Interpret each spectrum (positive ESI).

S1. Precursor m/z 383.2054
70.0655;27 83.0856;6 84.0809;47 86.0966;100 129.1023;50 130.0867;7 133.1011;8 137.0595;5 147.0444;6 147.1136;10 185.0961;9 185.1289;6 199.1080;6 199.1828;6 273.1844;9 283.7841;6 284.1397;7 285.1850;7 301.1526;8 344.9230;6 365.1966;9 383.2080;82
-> Low-mass fragments fit 133.1011 C10H13+, 130.0867 C6H12NO2+, 129.1023 C6H13N2O+, 86.0966 C5H12N+, 84.0809 C5H10N+, 83.0856 C6H11+, 70.0655 C4H8N+. Possible markers: 86.0966 (leucine or isoleucine immonium), 84.0809 (lysine or pipecolate immonium), 70.0655 (proline immonium). Ranked ion formulas (unconfirmed): C14H32N4O6P+ (score 0.22, explains 90%). Eluted at 3.5 min.

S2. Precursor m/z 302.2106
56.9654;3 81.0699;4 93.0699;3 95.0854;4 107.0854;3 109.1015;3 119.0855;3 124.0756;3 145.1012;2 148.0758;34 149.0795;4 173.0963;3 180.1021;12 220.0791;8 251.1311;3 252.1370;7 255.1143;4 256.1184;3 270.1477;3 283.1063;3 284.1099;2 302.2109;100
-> Ion formula probably C19H28NO2+. Estimated probability 0.53. Eluted at 3.6 min.
Annotated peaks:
  81.0699 C6H9+
  93.0699 C7H9+
  95.0854 C7H11+
  107.0854 C8H11+
  109.1015 C8H13+
  119.0855 C9H11+
  124.0756 C7H10NO+
  145.1012 C11H13+
  148.0758 C9H10NO+
  173.0963 C12H13O+
  180.1021 C10H14NO2+
  302.2109 precursor

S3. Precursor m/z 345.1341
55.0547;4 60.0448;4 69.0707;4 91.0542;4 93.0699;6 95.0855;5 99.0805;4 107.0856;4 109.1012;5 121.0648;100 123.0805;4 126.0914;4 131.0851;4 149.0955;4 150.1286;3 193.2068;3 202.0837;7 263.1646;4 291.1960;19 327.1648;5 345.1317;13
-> Low-mass fragments fit 93.0699 C7H9+. Ranked ion formulas (unconfirmed): C20H17N4O2+ (score 0.10, explains 75%). Eluted at 3.7 min.

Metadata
Source: Rattus norvegicus
MS platform: maXis
Method: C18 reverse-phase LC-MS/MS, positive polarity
Material: feces
Title: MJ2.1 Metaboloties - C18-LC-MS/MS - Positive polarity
